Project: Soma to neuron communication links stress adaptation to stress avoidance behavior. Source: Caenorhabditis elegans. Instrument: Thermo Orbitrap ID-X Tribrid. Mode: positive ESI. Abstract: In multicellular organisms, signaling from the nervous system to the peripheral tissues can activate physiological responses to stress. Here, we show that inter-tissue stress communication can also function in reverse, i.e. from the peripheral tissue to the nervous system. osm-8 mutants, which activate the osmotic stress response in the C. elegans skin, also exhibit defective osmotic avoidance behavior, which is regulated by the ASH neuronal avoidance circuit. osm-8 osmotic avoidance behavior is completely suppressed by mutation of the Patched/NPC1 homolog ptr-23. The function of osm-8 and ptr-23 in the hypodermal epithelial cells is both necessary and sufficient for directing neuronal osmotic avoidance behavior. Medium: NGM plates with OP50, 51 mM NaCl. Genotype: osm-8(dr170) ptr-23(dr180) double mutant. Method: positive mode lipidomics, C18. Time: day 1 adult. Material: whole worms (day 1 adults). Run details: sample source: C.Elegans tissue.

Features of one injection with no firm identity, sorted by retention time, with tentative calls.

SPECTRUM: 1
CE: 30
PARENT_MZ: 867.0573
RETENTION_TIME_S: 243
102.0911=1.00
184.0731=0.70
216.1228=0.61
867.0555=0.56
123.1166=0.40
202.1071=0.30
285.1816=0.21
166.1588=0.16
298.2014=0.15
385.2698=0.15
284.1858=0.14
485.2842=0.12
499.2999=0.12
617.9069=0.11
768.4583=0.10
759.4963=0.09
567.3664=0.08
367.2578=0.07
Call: Reads as multiply charged ion. This ion alone may not settle the call. Confidence 0.90. The spectrum may be mixed.

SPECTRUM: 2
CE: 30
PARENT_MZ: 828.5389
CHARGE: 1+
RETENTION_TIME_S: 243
184.0732=1.00 C5H15NO4P+
828.5428=0.04 precursor
Call: [M+H]+ of C44H78NO11P; a weak lead is CCCCCC=CCC1C(=CC2OC2CCCC(=O)OC(COC(=O)CCCCCCCCCCCCCCC)COP(=O)([O-])OCC[N+](C)(C)C)C(=O)CC1O or something close to it. Likely class: Glycerophospholipids. Confidence 0.50.
Chance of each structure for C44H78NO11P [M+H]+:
  CCCCCC=CCC1C(=CC2OC2CCCC(=O)OC(COC(=O)CCCCCCCCCCCCCCC)COP(=O)([O-])OCC[N+](C)(C)C)C(=O)CC1O 41%
  CCCCCCC=CCCCCCCCC(=O)OCC(COP(=O)([O-])OCC[N+](C)(C)C)OC(=O)CCCC=CCC1C(=O)CC(O)C1C=CC(O)CCCCC 3%
  other 56%

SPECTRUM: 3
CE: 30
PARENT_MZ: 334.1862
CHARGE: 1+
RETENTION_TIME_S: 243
97.0647=1.00 C6H9O+
131.0700=0.58 C6H11O3+
101.0594=0.57 C5H9O2+
113.0599=0.55 C6H9O2+
111.0809=0.35 C7H11O+
109.1015=0.34 C8H13+
149.0599=0.33 C9H9O2+
115.0747=0.32 C6H11O2+
79.0543=0.27 C6H7+
205.2061=0.25
Call: Ion C15H28NO7+, likely [M+NH4]+ of C15H24O7; structure open. Confidence 0.77.

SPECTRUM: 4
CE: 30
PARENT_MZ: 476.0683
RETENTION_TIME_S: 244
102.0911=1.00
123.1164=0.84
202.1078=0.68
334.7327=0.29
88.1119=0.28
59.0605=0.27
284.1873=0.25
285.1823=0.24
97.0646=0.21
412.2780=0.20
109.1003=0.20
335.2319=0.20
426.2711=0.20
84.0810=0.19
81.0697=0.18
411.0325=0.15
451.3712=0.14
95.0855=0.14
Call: Low-mass fragments fit 123.1164 C9H15+, 102.0911 C5H12NO+, 97.0646 C6H9O+, 95.0855 C7H11+, 88.1119 C5H14N+, 84.0810 C5H10N+, 81.0697 C6H9+, 59.0605 C2H7N2+. No formula scored well. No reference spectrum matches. The spectrum may be mixed.

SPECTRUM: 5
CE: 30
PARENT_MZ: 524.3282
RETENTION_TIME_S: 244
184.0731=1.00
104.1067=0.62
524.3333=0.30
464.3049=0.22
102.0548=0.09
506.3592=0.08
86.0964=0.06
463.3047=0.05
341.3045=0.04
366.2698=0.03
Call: Low-mass fragments fit 104.1067 C5H14NO+, 102.0548 C4H8NO2+, 86.0964 C5H12N+. No formula scored well. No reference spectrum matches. The spectrum may be mixed.

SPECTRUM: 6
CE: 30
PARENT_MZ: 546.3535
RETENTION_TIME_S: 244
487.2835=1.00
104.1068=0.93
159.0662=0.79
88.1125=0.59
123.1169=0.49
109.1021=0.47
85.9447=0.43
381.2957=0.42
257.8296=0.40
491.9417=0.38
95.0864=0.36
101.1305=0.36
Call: Tentative composition C26H54NNaO7P+. The spectrum may be mixed.

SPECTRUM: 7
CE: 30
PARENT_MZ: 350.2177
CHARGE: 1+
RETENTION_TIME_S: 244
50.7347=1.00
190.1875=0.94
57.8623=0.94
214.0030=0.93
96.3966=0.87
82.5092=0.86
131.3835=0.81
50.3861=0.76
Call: Tentative composition C16H32NO7+. This scan alone may not settle the call. Some main peaks are unassigned, so the spectrum may be mixed.

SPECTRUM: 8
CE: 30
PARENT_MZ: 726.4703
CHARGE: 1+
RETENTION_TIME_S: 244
184.0732=1.00 C5H15NO4P+
726.4702=0.04 precursor
Call: Tentative composition C39H69NO9P+. This ion alone may not settle the call. Confidence 0.79.

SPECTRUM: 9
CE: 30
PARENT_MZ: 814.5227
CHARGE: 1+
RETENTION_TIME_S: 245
184.0731=1.00 C5H15NO4P+
814.5220=0.04 precursor
86.0964=0.03
Call: Tentative composition C43H77NO11P+. Likely class: Glycerophospholipids. Confidence 0.68.

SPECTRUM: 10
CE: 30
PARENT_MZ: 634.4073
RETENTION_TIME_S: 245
184.0732=1.00 C5H15NO4P+
102.0911=0.95 C5H12NO+
202.1072=0.48 C9H16NO4+
123.1165=0.41 C9H15+
476.3175=0.26
184.1694=0.23 C11H22NO+
285.1811=0.22 C12H30O5P+
84.0807=0.20 C5H10N+
375.7664=0.19
485.2843=0.19
334.7280=0.16
284.1848=0.14 C15H26NO4+
476.8168=0.12
166.1588=0.12 C11H20N+
585.3777=0.11 C31H56NO7P+•
567.3623=0.11
385.2687=0.11
81.0697=0.09 C6H9+
Call: Ion C32H61NO9P+, likely [M+H]+ of C32H60NO9P; structure open. Likely class: Glycerophospholipids. This scan alone may not settle the call. Confidence 0.72. The spectrum may be mixed.

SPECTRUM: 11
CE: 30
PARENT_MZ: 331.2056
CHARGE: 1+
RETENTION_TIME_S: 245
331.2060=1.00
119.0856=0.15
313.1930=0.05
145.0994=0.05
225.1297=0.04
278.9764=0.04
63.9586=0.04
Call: Tentative composition C24H27O+.

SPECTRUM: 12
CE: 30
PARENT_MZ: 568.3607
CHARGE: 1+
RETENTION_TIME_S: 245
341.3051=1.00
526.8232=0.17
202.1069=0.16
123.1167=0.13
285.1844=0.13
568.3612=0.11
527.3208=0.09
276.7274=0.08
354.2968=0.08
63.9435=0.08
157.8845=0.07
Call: Low-mass fragments fit 123.1167 C9H15+. Tentative formulas, best first: C27H55NO9P+, score 0.44. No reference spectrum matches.

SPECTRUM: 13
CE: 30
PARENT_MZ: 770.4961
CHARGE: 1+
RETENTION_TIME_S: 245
184.0731=1.00 C5H15NO4P+
86.0966=0.04
Call: Ion C41H73NO10P+, likely [M+H]+ of C41H72NO10P; structure open. Confidence 0.72.

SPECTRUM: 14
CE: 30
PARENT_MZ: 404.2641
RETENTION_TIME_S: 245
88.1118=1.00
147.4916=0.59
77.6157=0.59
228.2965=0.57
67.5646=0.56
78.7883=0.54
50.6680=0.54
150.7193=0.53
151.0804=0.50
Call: Tentative composition C20H38NO7+. This scan alone may not settle the call. Some main peaks are unassigned, so the spectrum may be mixed.

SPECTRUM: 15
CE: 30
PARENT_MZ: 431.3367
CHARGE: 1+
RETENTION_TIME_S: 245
339.2893=1.00 C21H39O3+ (C3H8O3 lost)
75.0441=0.38 C3H7O2+
265.2528=0.29 C18H33O+
57.0333=0.27 C3H5O+
95.0852=0.20 C7H11+
109.1015=0.17 C8H13+
121.1013=0.16 C9H13+
413.3267=0.15
160.2024=0.14
81.0701=0.14 C6H9+
284.1890=0.14
193.1620=0.14
87.9727=0.12
Call: Ion C24H47O6+, likely [M+H]+ of C24H46O6; structure open. Likely class: Glycerolipids. Confidence 0.95.
Chance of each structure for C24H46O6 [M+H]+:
  Diglyceryl monooleate, CCCCCCCCC=CCCCCCCCC(=O)OCC(O)COCC(O)CO 28%
  CCCCCCCCC=CCCCCCCCC(=O)OC(CO)COCC(O)CO 3%
  other 69%
